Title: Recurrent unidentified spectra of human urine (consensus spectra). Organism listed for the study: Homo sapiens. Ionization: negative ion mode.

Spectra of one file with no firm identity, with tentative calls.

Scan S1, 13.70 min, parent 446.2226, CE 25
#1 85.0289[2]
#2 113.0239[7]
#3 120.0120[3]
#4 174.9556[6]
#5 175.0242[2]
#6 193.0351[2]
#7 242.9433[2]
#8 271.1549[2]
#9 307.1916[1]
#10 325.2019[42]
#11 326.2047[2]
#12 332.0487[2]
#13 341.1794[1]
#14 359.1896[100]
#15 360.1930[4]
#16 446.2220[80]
Candidate ion formulas, none certain: C21H36NO7S-, score 0.45.

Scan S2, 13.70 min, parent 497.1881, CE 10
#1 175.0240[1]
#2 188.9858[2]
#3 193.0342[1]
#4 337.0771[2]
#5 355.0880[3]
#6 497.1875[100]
C20H33O14-; most likely C20H34O14 as [M-H]-. No structure assigned. Confidence 0.77.
Peak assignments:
- 175.0240: C6H7O6-
- 193.0342: C6H9O7-
- 337.0771: C12H17O11-
- 355.0880: C12H19O12-
- 497.1875: precursor

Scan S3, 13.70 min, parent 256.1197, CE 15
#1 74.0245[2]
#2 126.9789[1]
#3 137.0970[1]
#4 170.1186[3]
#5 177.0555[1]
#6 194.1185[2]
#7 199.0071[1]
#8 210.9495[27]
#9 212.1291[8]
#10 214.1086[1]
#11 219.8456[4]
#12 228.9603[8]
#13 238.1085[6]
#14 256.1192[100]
C12H18NO5-; most likely C12H19NO5 as [M-H]-. No structure assigned.

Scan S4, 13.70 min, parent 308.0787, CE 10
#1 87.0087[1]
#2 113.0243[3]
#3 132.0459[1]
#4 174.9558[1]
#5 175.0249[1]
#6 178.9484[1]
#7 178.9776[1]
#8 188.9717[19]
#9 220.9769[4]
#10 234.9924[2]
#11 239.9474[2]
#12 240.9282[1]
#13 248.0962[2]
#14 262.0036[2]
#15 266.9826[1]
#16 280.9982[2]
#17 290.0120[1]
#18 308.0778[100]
Small ions: 113.0243 C5H5O3-, 87.0087 C3H3O3-.

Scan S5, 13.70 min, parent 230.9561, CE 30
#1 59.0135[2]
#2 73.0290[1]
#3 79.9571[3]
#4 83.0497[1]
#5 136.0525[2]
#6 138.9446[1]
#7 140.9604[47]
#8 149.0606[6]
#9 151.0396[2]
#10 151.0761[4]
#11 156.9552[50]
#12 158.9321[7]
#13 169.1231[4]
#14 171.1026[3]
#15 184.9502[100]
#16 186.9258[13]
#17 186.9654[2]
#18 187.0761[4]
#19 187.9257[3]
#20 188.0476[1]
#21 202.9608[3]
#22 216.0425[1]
Mass differences fit CH2O2 to 184.9502, C2H2O3 to 156.9552. Candidate ion formulas, none certain: C4H8O5PS2-, score 0.14.

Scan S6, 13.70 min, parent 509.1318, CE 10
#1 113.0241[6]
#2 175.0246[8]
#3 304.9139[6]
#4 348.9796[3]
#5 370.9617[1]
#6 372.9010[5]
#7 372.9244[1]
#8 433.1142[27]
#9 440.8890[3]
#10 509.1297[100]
Tentative composition C23H25O13-. Confidence 0.68.
Peak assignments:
- 113.0241: C5H5O3-
- 175.0246: C6H7O6-
- 433.1142: C21H21O10-
- 509.1297: precursor

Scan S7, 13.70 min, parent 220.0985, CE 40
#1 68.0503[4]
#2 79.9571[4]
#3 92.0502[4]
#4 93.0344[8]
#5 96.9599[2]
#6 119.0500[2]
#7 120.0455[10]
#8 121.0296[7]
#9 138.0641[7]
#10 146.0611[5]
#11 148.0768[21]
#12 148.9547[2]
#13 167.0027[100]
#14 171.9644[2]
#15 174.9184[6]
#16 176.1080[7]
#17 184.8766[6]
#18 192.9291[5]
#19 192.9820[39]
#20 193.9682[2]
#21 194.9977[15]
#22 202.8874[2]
C12H14NO3-; most likely C12H15NO3 as [M-H]-. No structure assigned. Some main peaks are unassigned, so the spectrum may be mixed.

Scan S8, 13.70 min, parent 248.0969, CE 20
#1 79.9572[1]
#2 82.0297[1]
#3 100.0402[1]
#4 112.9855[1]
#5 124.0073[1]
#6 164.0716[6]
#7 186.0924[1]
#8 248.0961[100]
Small ions: 100.0402 C4H6NO2-, 82.0297 C4H4NO-. Candidate ion formulas, none certain: C10H18NO4S-, score 0.38.

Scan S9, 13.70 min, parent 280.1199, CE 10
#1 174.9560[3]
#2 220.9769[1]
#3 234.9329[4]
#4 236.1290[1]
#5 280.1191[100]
Composition C14H18NO5-; not identified further. This ion alone may not settle the call.

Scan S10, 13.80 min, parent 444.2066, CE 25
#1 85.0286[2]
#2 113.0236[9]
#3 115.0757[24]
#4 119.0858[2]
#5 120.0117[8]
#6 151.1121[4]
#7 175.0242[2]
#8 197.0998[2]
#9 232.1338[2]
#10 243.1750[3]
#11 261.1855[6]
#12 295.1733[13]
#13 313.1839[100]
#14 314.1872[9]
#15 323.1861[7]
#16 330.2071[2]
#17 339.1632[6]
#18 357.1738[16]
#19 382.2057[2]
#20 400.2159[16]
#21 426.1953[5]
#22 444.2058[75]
Mass differences fit CO2 to 400.2159. Candidate ion formulas, none certain: C21H34NO7S-, score 0.80. Top candidate: [M-H]- of C21H35NO7S. Under C21H34NO7S-: fragment formulas: 426.1953 C21H32NO6S-, 400.2159 C20H34NO5S-, 357.1738 C18H29O5S-, 339.1632 C18H27O4S-, 323.1861 C18H27O5-, 313.1839 C17H29O3S-, 295.1733 C17H27O2S-, 261.1855 C17H25O2-, 120.0117 C3H6NO2S-, 115.0757 C6H11O2-, 113.0236 C5H5O3-.

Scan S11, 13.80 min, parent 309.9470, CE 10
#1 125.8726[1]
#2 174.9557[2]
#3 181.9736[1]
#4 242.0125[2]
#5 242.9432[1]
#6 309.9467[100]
Reads as inorganic or metal-containing ion. This scan alone may not settle the call. Confidence 0.78.

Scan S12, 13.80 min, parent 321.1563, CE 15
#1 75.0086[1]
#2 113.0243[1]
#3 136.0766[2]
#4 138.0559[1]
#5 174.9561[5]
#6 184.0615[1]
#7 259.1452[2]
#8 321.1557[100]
Small ions: 113.0243 C5H5O3-, 75.0086 C2H3O3-.

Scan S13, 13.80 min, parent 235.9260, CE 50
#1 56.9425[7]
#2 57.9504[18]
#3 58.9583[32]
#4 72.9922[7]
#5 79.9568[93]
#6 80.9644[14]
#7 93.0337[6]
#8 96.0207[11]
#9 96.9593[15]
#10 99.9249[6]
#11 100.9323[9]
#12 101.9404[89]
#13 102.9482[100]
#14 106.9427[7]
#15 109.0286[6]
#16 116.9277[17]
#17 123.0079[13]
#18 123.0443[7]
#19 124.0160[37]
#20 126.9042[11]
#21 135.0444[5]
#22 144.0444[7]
Reads as inorganic or metal-containing ion. Confidence 0.80.

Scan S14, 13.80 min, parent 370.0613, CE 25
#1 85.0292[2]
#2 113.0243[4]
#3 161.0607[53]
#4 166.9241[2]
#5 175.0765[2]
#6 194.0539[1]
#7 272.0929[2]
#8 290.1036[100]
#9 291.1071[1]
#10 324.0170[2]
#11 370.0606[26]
Mass differences fit SO3 to 290.1036. Candidate ion formulas, none certain: C15H16NO8S-, score 0.83. Top candidate: [M-H]- of C15H17NO8S. Under C15H16NO8S-: fragments: 290.1036 C15H16NO5-, 161.0607 C10H9O2-.

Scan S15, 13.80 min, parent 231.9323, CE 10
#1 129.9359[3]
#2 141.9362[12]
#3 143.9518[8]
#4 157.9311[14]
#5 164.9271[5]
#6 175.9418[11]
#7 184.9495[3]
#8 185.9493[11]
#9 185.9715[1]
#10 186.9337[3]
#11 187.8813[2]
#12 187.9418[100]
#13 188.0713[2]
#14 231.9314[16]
Mass differences fit CO2 to 187.9418, C2H2O3 to 157.9311.

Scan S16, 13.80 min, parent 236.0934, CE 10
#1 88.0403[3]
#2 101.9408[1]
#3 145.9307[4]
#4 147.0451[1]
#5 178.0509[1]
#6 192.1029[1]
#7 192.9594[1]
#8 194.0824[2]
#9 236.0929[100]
C12H14NO4-; most likely C12H15NO4 as [M-H]-. No structure assigned. Confidence 0.82.
Chance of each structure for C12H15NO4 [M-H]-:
- 1-carboxyethylphenylalanine, CC(NC(Cc1ccccc1)C(=O)O)C(=O)O (16%)
- 2-[(2-methoxyacetyl)amino]-3-phenylpropanoic acid, COCC(=O)NC(Cc1ccccc1)C(=O)O (15%)
- 2-[3-(4-hydroxyphenyl)propanoylamino]propanoic acid, CC(NC(=O)CCc1ccc(O)cc1)C(=O)O (7%)
- N-lactoyl-phenylalanine, CC(O)C(=O)NC(Cc1ccccc1)C(=O)O (6%)
- other (56%)
Peak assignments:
- 88.0403: C3H6NO2-
- 147.0451: C9H7O2-
- 178.0509: C9H8NO3-
- 192.1029: C11H14NO2-
- 194.0824: C10H12NO3-
- 236.0929: precursor

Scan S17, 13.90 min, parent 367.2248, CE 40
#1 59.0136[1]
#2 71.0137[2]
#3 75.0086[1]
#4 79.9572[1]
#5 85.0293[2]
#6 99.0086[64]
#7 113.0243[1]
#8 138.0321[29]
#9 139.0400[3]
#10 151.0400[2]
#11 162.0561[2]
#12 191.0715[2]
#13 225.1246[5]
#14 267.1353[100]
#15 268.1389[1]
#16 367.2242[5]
Tentative composition C19H31N2O5-. This scan alone may not settle the call. Confidence 0.90.
Peak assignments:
- 99.0086: C4H3O3-
- 138.0321: C7H6O3-•
- 225.1246: C11H17N2O3-
- 267.1353: C13H19N2O4-
- 367.2242: precursor

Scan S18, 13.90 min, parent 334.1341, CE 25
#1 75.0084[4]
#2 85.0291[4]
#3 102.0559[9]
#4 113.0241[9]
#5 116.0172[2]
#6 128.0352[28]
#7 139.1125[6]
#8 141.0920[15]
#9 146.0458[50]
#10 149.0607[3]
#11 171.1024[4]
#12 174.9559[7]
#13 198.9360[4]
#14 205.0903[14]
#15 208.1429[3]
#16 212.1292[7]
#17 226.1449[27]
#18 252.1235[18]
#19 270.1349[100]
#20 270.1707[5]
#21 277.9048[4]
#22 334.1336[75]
C14H24NO6S-; most likely C14H25NO6S as [M-H]-. No structure assigned. Confidence 0.90.
Peak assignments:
- 85.0291: C4H5O2-
- 102.0559: C4H8NO2-
- 113.0241: C5H5O3-
- 128.0352: C5H6NO3-
- 139.1125: C9H15O-
- 141.0920: C8H13O2-
- 146.0458: C5H8NO4-
- 205.0903: C9H17O3S-
- 212.1292: C11H18NO3-
- 226.1449: C12H20NO3-
- 252.1235: C13H18NO4-
- 270.1349: C13H20NO5-
- 270.1707: C14H24NO4-
- 334.1336: precursor

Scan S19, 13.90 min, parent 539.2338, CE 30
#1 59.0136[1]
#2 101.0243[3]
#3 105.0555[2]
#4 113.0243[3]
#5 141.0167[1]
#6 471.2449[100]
Candidate ion formulas, none certain: C23H39O14-, score 0.48.

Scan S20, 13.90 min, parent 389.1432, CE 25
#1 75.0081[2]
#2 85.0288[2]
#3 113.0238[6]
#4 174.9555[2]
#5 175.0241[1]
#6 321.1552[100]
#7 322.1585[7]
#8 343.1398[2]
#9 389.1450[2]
Candidate ion formulas, none certain: C21H25O5S-, score 0.60. Top candidate: [M-H]- of C21H26O5S.

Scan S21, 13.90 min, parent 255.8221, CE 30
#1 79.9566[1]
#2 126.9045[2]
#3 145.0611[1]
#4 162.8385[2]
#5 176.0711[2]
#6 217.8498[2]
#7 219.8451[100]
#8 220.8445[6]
Reads as inorganic or metal-containing ion. This scan alone may not settle the call. Confidence 0.78.

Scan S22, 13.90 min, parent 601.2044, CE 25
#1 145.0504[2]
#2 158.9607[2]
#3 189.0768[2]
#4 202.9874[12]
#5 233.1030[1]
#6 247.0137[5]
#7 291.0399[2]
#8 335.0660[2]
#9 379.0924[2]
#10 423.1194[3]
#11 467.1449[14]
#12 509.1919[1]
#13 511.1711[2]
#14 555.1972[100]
Mass differences fit CH2O2 to 555.1972. Candidate ion formulas, none certain: C20H43O16P2-, score 0.13.
